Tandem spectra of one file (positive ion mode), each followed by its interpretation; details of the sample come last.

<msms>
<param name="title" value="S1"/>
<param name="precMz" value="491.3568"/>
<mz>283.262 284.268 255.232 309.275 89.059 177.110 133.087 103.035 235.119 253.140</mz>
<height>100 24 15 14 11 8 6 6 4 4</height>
<assignment>"C18H35O2+" "" "C16H31O2+" "" "C4H9O2+" "" "" "" "C10H19O6+" ""</assignment>
</msms>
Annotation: Tentatively CCCCCCCCCCCCCCCC(=O)OCCOCCOCCOCCOCC(=O)O or a related isomer (C26H50O8, [M+H]+). This scan alone may not settle the call. Eluted at 7.4 min.
Candidates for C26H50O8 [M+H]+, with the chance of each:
- CCCCCCCCCCCCCCCC(=O)OCCOCCOCCOCCOCC(=O)O, p=67%
- other, p=33%

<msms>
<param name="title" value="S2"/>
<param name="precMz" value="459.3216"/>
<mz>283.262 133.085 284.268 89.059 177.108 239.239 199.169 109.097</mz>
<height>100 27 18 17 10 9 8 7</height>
<assignment>"C18H35O2+" "" "" "" "" "" "C12H23O2+" ""</assignment>
</msms>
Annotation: Best ion formula, uncertain: C27H43N2O4+. This scan alone may not settle the call. Eluted at 7.4 min.

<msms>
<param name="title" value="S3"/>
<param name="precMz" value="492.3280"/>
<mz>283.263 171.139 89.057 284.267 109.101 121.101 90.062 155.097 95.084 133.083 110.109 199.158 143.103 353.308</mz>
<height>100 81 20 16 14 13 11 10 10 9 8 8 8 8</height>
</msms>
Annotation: Low-mass fragments fit 171.139 C10H19O2+, 121.101 C9H13+, 109.101 C8H13+. Eluted at 7.3 min.

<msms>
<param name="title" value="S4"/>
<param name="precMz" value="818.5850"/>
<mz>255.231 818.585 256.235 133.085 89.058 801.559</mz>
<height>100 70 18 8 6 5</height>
<assignment>"C16H31O2+" "precursor" "" "C6H13O3+" "" "C40H81O15+"</assignment>
</msms>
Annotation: [M+NH4]+ of C40H80O15; probably CCCCCCCCCCCCCC(=O)OCCOCCOCCOCCOCCOCCOCCOCCOCCOCCOCCOCCOCCO or a near isomer. Class: Fatty Acyls. Eluted at 6.8 min.
Candidates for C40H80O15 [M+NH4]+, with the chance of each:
- CCCCCCCCCCCCCC(=O)OCCOCCOCCOCCOCCOCCOCCOCCOCCOCCOCCOCCOCCO, p=78%
- other, p=22%

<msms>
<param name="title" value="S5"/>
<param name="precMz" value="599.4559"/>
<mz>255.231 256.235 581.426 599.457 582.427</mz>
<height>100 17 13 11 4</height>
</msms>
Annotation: Best ion formula, uncertain: C31H65O10+. What was isolated is the M+2 isotope of that ion. Eluted at 6.9 min.

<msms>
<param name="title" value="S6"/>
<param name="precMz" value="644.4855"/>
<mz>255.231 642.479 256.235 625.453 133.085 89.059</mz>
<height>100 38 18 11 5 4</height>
<assignment>"C16H31O2+" "" "" "" "" ""</assignment>
</msms>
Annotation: Best ion formula, uncertain: C34H71KNO7+. Another ion of the same compound would help confirm this. Eluted at 6.9 min.

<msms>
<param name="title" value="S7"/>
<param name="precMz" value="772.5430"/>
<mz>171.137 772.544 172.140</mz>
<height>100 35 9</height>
<assignment>"C10H19O2+ (*CCOC(=O)CCCCCCC)" "precursor" ""</assignment>
</msms>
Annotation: [M+NH4]+ of C38H74O14, probably CCCCCCCC(=O)OCCOCCOCCOCCOCCOCCOCCOCCOCCOCCOCCOC(=O)CCCCCCC. Class: Glycerolipids. Eluted at 7.0 min.
Candidates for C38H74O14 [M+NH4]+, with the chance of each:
- CCCCCCCC(=O)OCCOCCOCCOCCOCCOCCOCCOCCOCCOCCOCCOC(=O)CCCCCCC, p=72%
- CCCCCCCC(=O)OCCOCCOCCOCCOCCOCCOCCOCCOCCOCCOCCOC(=O)C(CC)CCCC, p=6%
- CCCCC(CC)C(=O)OCCOCCOCCOCCOCCOCCOCCOCCOCCOCCOCCOC(=O)C(CC)CCCC, p=4%
- other, p=18%

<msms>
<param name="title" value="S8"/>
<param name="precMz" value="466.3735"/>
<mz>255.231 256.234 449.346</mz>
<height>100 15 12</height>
<assignment>"C16H31O2+" "" "C24H49O7+"</assignment>
</msms>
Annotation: Tentatively CCCCCCCCCCCCCC(=O)OCCOCCOCCOCCOCCO or a related isomer (C24H48O7, [M+NH4]+). Class: Fatty Acyls. Eluted at 6.9 min.
Candidates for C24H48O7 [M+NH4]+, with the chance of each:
- CCCCCCCCCCCCCC(=O)OCCOCCOCCOCCOCCO, p=67%
- other, p=33%

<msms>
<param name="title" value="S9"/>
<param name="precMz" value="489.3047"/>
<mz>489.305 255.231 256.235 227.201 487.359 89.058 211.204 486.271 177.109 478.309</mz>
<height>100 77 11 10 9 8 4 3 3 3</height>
<assignment>"precursor" "C16H31O2+" "" "C14H27O2+" "" "" "C14H27O+" "" "" ""</assignment>
</msms>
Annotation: Best ion formula, uncertain: C25H45O9+. This spectrum alone may not be enough to confirm it. Eluted at 6.7 min.

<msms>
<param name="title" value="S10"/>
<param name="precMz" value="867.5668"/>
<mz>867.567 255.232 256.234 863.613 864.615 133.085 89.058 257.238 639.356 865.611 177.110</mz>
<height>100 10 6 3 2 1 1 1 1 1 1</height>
<assignment>"precursor" "C16H31O2+" "" "" "" "C6H13O3+" "C4H9O2+" "" "C28H56NaO14+" "" ""</assignment>
</msms>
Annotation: Tentatively CCCCCCCCCCCCCC(=O)OCCOCCOCCOCCOCCOCCOCCOCCOCCOCCOCCOCCOCCOCCO or a related isomer (C42H84O16, [M+Na]+). Another ion of the same compound would help confirm this. Eluted at 6.8 min.

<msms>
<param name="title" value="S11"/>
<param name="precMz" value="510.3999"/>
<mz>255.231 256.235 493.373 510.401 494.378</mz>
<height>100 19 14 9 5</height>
<assignment>"C16H31O2+" "" "C26H53O8+" "precursor" ""</assignment>
</msms>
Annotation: Tentatively CCCCCCCCCCCCCC(=O)OCCOCCOCCOCCOCCOCCO or a related isomer (C26H52O8, [M+NH4]+). Class: Fatty Acyls. Eluted at 6.9 min.
Candidates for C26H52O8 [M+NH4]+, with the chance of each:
- CCCCCCCCCCCCCC(=O)OCCOCCOCCOCCOCCOCCO, p=60%
- other, p=40%

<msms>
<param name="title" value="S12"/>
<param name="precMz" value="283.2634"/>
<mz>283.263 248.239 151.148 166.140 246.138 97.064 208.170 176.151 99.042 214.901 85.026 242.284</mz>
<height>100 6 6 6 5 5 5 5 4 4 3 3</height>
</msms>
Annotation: Composition C18H35O2+; not identified further. This scan alone may not settle the call. Eluted at 7.3 min.

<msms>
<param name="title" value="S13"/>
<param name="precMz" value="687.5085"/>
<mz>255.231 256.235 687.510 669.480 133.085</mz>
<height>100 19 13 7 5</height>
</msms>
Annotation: Best ion formula, uncertain: C35H73O12+. What was isolated is the M+2 isotope of that ion. Eluted at 6.8 min.

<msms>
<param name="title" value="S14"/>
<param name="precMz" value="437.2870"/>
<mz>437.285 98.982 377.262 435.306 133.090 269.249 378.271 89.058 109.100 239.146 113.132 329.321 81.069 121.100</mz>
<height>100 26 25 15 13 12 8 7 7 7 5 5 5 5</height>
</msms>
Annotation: Best ion formula, uncertain: C23H42NaO6+. This scan alone may not settle the call. Eluted at 7.3 min.

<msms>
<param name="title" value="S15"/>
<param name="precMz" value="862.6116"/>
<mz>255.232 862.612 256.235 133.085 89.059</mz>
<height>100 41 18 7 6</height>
<assignment>"C16H31O2+" "precursor" "" "C6H13O3+" "C4H9O2+"</assignment>
</msms>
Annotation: [M+NH4]+ of C42H84O16; probably CCCCCCCCCCCCCC(=O)OCCOCCOCCOCCOCCOCCOCCOCCOCCOCCOCCOCCOCCOCCO or a near isomer. Class: Fatty Acyls. Eluted at 6.8 min.
Candidates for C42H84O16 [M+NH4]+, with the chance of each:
- CCCCCCCCCCCCCC(=O)OCCOCCOCCOCCOCCOCCOCCOCCOCCOCCOCCOCCOCCOCCO, p=78%
- other, p=22%

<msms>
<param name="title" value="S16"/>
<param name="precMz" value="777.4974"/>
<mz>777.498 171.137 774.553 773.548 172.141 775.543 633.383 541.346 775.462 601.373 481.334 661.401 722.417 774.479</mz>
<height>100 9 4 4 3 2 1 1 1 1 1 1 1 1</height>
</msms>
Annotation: Best ion formula, uncertain: C38H74NaO14+. Eluted at 7.0 min.

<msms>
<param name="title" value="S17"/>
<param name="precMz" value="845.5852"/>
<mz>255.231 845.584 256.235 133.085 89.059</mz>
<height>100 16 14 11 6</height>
<assignment>"C16H31O2+" "precursor" "" "C6H13O3+" "C4H9O2+"</assignment>
</msms>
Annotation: Tentatively CCCCCCCCCCCCCC(=O)OCCOCCOCCOCCOCCOCCOCCOCCOCCOCCOCCOCCOCCOCCO or a related isomer (C42H84O16, [M+H]+). Eluted at 6.8 min.
Candidates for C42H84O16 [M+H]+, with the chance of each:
- CCCCCCCCCCCCCC(=O)OCCOCCOCCOCCOCCOCCOCCOCCOCCOCCOCCOCCOCCOCCO, p=62%
- other, p=38%

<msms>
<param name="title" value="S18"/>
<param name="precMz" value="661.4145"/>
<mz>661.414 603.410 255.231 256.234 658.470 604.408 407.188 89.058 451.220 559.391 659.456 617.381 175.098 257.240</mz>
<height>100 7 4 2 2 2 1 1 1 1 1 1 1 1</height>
<assignment>"precursor" "" "C16H31O2+" "" "" "" "" "" "" "" "" "" "" ""</assignment>
</msms>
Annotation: C32H62NaO12+; most likely C32H62O12 as [M+Na]+. No structure assigned. This scan alone may not settle the call. Eluted at 6.8 min.
Candidates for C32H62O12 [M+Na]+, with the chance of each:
- CCCCCCCCCCCCCC(=O)OCCOCCOCCOCCOCCOCCOCCOCCOCC(=O)O (in silico), p=17%
- other, p=83%

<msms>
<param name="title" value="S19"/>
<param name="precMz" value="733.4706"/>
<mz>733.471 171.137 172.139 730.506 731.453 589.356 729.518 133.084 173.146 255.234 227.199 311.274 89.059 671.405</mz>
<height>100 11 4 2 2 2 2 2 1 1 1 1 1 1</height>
<assignment>"precursor" "C10H19O2+" "" "" "" "C28H54NaO11+" "" "" "" "" "C14H27O2+" "C23H35+" "C4H9O2+" ""</assignment>
</msms>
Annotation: C36H70NaO13+; most likely C36H70O13 as [M+Na]+. No structure assigned. This scan alone may not settle the call. Eluted at 7.0 min.
Candidates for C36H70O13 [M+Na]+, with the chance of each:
- CCCCCCCC(=O)OCCOCCOCCOCCOCCOCCOCCOCCOCCOCCOC(=O)CCCCCCC, p=21%
- CCCCC(CC)C(=O)OCCOCCOCCOCCOCCOCCOCCOCCOCCOCCOC(=O)C(CC)CCCC, p=20%
- CCCCCCCC(=O)OCCOCCOCCOCCOCCOCCOCCOCCOCCOCCOC(=O)C(CC)CCCC, p=9%
- other, p=50%

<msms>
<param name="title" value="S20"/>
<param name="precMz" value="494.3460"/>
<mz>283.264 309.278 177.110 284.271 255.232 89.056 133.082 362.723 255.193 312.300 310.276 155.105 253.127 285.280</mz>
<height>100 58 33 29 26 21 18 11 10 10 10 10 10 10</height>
<assignment>"C18H35O2+" "C20H37O2+" "" "" "C16H31O2+" "" "" "" "" "" "" "" "" "C18H37O2+"</assignment>
</msms>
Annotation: Best ion formula, uncertain: C28H48NO6+. This scan alone may not settle the call. Eluted at 7.4 min.

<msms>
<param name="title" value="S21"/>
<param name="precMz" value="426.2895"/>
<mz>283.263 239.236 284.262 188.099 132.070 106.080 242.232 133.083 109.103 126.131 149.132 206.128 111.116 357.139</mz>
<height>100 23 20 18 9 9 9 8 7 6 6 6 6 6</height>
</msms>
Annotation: Low-mass fragments fit 149.132 C11H17+, 111.116 C8H15+. Eluted at 7.4 min.

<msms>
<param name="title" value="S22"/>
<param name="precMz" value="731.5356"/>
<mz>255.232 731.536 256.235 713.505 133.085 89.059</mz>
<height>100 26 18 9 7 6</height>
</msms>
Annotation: Best ion formula, uncertain: C37H77O13+. What was isolated is the M+2 isotope of that ion. Eluted at 6.8 min.

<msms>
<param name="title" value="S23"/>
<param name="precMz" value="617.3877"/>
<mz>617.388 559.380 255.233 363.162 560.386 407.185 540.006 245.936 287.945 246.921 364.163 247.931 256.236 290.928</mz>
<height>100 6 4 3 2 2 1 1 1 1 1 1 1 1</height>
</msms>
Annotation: C30H58NaO11+; most likely C30H58O11 as [M+Na]+. No structure assigned. Eluted at 6.9 min.

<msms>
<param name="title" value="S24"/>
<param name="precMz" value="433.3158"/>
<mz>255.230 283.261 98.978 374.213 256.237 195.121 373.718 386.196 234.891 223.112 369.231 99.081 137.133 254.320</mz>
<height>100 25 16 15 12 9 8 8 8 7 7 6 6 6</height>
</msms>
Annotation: Low-mass fragments fit 137.133 C10H17+, 99.081 C6H11O+. Eluted at 7.4 min.

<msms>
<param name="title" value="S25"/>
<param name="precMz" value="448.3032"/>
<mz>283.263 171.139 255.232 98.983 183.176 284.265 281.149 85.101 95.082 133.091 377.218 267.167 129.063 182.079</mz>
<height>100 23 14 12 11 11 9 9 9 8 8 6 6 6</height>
<assignment>"C18H35O2+" "" "C16H31O2+" "" "" "" "" "C6H13+" "" "" "" "" "" ""</assignment>
</msms>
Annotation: Best ion formula, uncertain: C26H42NO5+. This scan alone may not settle the call. Eluted at 7.3 min.

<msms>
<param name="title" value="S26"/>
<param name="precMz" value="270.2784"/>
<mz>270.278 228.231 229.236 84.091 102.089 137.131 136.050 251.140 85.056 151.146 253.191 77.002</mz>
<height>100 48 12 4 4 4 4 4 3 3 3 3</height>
<assignment>"precursor" "C14H30NO+" "" "" "" "C10H17+" "" "" "" "" "" ""</assignment>
</msms>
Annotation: C17H36NO+; most likely C17H35NO as [M+H]+. No structure assigned. This scan alone may not settle the call. Eluted at 7.3 min.

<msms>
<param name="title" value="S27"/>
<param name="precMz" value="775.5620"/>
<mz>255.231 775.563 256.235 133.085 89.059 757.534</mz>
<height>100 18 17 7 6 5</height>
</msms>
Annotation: Best ion formula, uncertain: C39H81O14+. What was isolated is the M+2 isotope of that ion. Eluted at 6.8 min.

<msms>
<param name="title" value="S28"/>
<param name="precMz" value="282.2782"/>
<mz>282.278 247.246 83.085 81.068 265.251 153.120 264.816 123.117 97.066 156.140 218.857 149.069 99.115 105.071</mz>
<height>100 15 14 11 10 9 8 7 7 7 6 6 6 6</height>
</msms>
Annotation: Composition C18H36NO+; not identified further. Eluted at 7.2 min.

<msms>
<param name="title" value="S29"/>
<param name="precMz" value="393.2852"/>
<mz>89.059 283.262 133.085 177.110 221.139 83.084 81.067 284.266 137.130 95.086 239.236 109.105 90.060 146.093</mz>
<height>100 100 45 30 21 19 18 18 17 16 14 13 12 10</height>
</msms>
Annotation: Low-mass fragments fit 95.086 C7H11+, 89.059 C4H9O2+. Candidate ion formulas, none certain: C20H41O7+ (51% of fragment height). Eluted at 7.4 min.

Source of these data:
Organism: Homo sapiens
Instrument: maXis
Study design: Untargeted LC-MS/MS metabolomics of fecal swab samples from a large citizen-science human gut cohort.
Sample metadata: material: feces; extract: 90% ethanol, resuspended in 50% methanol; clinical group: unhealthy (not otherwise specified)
Study: AmericanGut3K dataset
